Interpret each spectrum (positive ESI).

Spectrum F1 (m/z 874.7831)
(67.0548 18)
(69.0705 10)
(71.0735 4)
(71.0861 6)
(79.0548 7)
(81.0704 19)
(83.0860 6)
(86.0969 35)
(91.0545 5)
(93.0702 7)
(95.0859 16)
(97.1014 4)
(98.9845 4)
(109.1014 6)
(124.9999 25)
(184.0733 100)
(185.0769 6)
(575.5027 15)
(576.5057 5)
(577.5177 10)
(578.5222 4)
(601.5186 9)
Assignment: Low-mass fragments fit 109.1014 C8H13+, 95.0859 C7H11+, 93.0702 C7H9+, 91.0545 C7H7+, 86.0969 C5H12N+, 83.0860 C6H11+, 81.0704 C6H9+, 79.0548 C6H7+, 71.0861 C5H11+, 69.0705 C5H9+, 67.0548 C5H7+. Retention time: 209 s.

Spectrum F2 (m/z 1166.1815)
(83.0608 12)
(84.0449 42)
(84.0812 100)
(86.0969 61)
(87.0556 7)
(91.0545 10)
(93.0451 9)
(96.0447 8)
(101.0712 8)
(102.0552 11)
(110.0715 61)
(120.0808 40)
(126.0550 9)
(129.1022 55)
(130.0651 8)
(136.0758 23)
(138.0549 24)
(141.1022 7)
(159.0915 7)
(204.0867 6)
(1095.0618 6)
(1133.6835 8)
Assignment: Low-mass fragments fit 159.0915 C10H11N2+, 136.0758 C8H10NO+, 130.0651 C9H8N+, 126.0550 C6H8NO2+, 120.0808 C8H10N+, 110.0715 C5H8N3+, 102.0552 C4H8NO2+, 101.0712 C4H9N2O+, 96.0447 C5H6NO+, 93.0451 C5H5N2+, 91.0545 C7H7+, 87.0556 C3H7N2O+, 86.0969 C5H12N+, 84.0812 C5H10N+, 84.0449 C4H6NO+, 83.0608 C4H7N2+. Commonly read as 136.0758 (tyrosine immonium), 120.0808 (phenylalanine immonium), 110.0715 (histidine immonium), though other structures fit. Retention time: 360 s.

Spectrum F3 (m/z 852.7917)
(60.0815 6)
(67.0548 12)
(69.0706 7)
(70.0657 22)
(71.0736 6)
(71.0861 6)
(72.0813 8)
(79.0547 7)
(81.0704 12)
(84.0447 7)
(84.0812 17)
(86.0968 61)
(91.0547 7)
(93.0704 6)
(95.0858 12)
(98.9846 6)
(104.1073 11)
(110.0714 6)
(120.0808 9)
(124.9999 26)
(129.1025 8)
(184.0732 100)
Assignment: Low-mass fragments fit 129.1025 C6H13N2O+, 120.0808 C8H10N+, 110.0714 C5H8N3+, 104.1073 C5H14NO+, 95.0858 C7H11+, 93.0704 C7H9+, 91.0547 C7H7+, 86.0968 C5H12N+, 84.0812 C5H10N+, 84.0447 C4H6NO+, 81.0704 C6H9+, 79.0547 C6H7+, 72.0813 C4H10N+, 71.0861 C5H11+, 70.0657 C4H8N+, 69.0706 C5H9+, 67.0548 C5H7+, 60.0815 C3H10N+. Commonly read as 84.0812 (lysine or pipecolate immonium), 70.0657 (proline immonium), though other structures fit. Retention time: 346 s.

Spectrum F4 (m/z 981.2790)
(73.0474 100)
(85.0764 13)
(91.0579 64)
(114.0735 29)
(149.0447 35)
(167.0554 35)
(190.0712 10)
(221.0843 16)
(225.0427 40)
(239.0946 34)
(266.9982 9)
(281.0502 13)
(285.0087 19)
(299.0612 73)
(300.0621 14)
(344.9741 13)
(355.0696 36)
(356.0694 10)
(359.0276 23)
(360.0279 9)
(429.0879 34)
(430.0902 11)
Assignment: Low-mass fragments fit 85.0764 C4H9N2+. Retention time: 328 s.

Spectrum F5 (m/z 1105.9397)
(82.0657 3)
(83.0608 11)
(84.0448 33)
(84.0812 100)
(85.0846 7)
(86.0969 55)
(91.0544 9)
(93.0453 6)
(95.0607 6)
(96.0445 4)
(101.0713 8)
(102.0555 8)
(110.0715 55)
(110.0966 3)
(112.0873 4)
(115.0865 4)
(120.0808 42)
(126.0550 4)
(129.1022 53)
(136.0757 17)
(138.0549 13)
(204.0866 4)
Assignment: Low-mass fragments fit 120.0808 C8H10N+, 110.0715 C5H8N3+, 102.0555 C4H8NO2+, 101.0713 C4H9N2O+, 95.0607 C5H7N2+, 93.0453 C5H5N2+, 91.0544 C7H7+, 86.0969 C5H12N+, 84.0812 C5H10N+, 84.0448 C4H6NO+, 83.0608 C4H7N2+. Commonly read as 120.0808 (phenylalanine immonium), 110.0715 (histidine immonium), 86.0969 (leucine or isoleucine immonium), though other structures fit. Retention time: 365 s.

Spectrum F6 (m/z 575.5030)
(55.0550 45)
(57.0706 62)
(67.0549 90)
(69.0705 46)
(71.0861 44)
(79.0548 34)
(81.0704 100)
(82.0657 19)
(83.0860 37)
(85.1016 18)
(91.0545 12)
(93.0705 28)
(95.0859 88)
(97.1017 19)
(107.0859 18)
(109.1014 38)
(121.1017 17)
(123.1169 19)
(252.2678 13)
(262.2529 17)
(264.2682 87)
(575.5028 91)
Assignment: Tentative composition C37H67O4+. This spectrum alone may not be enough to confirm it. Retention time: 296 s.
Assigned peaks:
  575.5028 = C37H67O4+ precursor
  123.1169 = C9H15+
  121.1017 = C9H13+
  109.1014 = C8H13+
  107.0859 = C8H11+
  97.1017 = C7H13+
  95.0859 = C7H11+
  93.0705 = C7H9+
  91.0545 = C7H7+
  85.1016 = C6H13+
  83.0860 = C6H11+
  81.0704 = C6H9+
  79.0548 = C6H7+
  71.0861 = C5H11+
  69.0705 = C5H9+
  67.0549 = C5H7+
  57.0706 = C4H9+
  55.0550 = C4H7+

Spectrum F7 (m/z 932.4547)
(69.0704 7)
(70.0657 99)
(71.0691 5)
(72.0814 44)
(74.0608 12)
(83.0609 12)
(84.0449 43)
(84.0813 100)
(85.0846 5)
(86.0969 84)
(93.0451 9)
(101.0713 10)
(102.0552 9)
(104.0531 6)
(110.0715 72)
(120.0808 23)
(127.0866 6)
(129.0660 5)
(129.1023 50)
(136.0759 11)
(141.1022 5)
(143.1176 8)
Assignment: Low-mass fragments fit 136.0759 C8H10NO+, 129.1023 C6H13N2O+, 129.0660 C5H9N2O2+, 127.0866 C6H11N2O+, 120.0808 C8H10N+, 110.0715 C5H8N3+, 102.0552 C4H8NO2+, 101.0713 C4H9N2O+, 93.0451 C5H5N2+, 86.0969 C5H12N+, 84.0813 C5H10N+, 84.0449 C4H6NO+, 83.0609 C4H7N2+, 74.0608 C3H8NO+, 72.0814 C4H10N+, 70.0657 C4H8N+, 69.0704 C5H9+. Commonly read as 120.0808 (phenylalanine immonium), 110.0715 (histidine immonium), 84.0813 (lysine or pipecolate immonium), though other structures fit. Retention time: 360 s.

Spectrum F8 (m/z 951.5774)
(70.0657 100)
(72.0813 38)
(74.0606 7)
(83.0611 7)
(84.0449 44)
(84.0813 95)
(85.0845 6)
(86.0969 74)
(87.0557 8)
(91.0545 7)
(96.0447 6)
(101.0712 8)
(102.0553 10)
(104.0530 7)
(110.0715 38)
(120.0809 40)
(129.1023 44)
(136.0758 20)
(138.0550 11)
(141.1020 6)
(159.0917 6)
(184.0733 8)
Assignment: Low-mass fragments fit 159.0917 C10H11N2+, 138.0550 C7H8NO2+, 136.0758 C8H10NO+, 129.1023 C6H13N2O+, 120.0809 C8H10N+, 110.0715 C5H8N3+, 102.0553 C4H8NO2+, 101.0712 C4H9N2O+, 96.0447 C5H6NO+, 91.0545 C7H7+, 87.0557 C3H7N2O+, 86.0969 C5H12N+, 84.0813 C5H10N+, 84.0449 C4H6NO+, 83.0611 C4H7N2+, 74.0606 C3H8NO+, 72.0813 C4H10N+, 70.0657 C4H8N+. Commonly read as 136.0758 (tyrosine immonium), 120.0809 (phenylalanine immonium), 110.0715 (histidine immonium), though other structures fit. Retention time: 358 s.

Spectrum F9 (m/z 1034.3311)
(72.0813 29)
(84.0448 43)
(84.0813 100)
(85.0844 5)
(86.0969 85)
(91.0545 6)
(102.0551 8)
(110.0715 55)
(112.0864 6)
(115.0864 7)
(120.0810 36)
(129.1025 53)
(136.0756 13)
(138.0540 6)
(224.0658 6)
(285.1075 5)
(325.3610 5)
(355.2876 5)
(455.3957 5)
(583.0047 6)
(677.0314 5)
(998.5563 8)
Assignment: Low-mass fragments fit 129.1025 C6H13N2O+, 120.0810 C8H10N+, 115.0864 C5H11N2O+, 110.0715 C5H8N3+, 102.0551 C4H8NO2+, 91.0545 C7H7+, 86.0969 C5H12N+, 84.0813 C5H10N+, 84.0448 C4H6NO+, 72.0813 C4H10N+. Commonly read as 120.0810 (phenylalanine immonium), 110.0715 (histidine immonium), 86.0969 (leucine or isoleucine immonium), though other structures fit. Retention time: 371 s.

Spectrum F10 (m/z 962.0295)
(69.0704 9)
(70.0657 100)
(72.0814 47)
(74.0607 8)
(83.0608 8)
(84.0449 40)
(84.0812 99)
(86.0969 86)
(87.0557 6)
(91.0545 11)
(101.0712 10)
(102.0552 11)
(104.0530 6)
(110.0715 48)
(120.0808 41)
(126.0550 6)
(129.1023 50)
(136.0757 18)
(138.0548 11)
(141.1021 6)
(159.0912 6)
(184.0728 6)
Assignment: Low-mass fragments fit 129.1023 C6H13N2O+, 126.0550 C6H8NO2+, 120.0808 C8H10N+, 110.0715 C5H8N3+, 102.0552 C4H8NO2+, 101.0712 C4H9N2O+, 91.0545 C7H7+, 87.0557 C3H7N2O+, 86.0969 C5H12N+, 84.0812 C5H10N+, 84.0449 C4H6NO+, 83.0608 C4H7N2+, 74.0607 C3H8NO+, 72.0814 C4H10N+, 70.0657 C4H8N+, 69.0704 C5H9+. Commonly read as 120.0808 (phenylalanine immonium), 110.0715 (histidine immonium), 84.0812 (lysine or pipecolate immonium), though other structures fit. Retention time: 360 s.

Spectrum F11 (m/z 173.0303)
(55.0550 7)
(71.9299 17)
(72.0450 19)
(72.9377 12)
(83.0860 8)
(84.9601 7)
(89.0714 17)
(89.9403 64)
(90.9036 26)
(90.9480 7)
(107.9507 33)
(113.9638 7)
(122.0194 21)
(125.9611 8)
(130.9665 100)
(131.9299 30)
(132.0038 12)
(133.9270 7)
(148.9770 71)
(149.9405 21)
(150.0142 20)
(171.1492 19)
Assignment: Reads as inorganic or metal-containing ion. Retention time: 450 s.

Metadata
Source: Mus musculus
Instrument: Q Exactive
Study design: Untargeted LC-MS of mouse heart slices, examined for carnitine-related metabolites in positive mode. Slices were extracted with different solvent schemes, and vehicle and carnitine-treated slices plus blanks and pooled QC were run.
This injection: method: C8 column, positive mode, Q Exactive; material: heart slices; latitude and longitude as deposited: 35.19 N, 97.44 W; extract: methanol-water (1:1)
Project: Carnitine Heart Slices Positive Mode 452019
